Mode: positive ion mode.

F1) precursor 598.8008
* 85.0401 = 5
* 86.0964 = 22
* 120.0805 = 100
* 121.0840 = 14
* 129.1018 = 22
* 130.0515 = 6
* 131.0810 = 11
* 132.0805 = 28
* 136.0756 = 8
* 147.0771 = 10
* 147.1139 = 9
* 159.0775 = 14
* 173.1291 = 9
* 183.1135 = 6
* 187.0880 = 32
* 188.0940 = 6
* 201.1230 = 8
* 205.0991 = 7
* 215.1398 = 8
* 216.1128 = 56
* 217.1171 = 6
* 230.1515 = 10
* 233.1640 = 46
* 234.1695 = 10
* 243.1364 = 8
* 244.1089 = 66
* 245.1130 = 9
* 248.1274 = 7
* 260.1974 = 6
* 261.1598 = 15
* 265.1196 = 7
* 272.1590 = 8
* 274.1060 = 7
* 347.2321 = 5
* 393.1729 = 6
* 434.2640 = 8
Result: Low-mass fragments fit 136.0756 C8H10NO+, 132.0805 C9H10N+, 131.0810 C5H11N2O2+, 120.0805 C8H10N+, 86.0964 C5H12N+, 85.0401 C3H5N2O+. Retention time: 248 s.

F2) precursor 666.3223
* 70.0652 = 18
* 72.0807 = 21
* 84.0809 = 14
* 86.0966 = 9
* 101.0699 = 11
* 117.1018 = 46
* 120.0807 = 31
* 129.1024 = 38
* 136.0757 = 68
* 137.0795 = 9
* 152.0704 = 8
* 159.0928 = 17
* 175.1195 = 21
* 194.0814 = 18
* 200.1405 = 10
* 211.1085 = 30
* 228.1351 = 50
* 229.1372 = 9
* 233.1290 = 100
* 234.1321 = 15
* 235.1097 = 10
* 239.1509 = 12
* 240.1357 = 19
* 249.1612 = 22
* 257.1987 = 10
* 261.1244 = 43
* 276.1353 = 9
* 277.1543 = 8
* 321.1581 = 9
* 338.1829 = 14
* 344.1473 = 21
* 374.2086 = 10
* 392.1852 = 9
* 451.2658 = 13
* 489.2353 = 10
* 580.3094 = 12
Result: Low-mass fragments fit 136.0757 C8H10NO+, 129.1024 C6H13N2O+, 120.0807 C8H10N+, 117.1018 C5H13N2O+, 86.0966 C5H12N+, 84.0809 C5H10N+, 72.0807 C4H10N+, 70.0652 C4H8N+. Retention time: 254 s.

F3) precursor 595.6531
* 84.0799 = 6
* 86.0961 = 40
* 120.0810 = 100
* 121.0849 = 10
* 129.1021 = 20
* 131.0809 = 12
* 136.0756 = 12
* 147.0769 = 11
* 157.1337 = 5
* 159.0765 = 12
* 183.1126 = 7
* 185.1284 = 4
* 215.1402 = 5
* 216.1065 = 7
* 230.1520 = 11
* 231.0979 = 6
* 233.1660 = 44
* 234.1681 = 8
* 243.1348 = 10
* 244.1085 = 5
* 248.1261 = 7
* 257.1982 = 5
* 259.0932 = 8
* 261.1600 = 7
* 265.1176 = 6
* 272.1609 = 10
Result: Low-mass fragments fit 159.0765 C6H11N2O3+, 157.1337 C8H17N2O+, 131.0809 C5H11N2O2+, 120.0810 C8H10N+, 86.0961 C5H12N+, 84.0799 C5H10N+. Tentative formulas, best first: C39H83N2O+, score 0.17. Retention time: 249 s.

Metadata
Sample origin: Homo sapiens
Instrument: maXis
This injection: clinical group: HIV infection; method: C18 reverse phase, positive ESI, Bruker maXis Impact HD; extract: ethanol-water (9:1); material: blood plasma
Project: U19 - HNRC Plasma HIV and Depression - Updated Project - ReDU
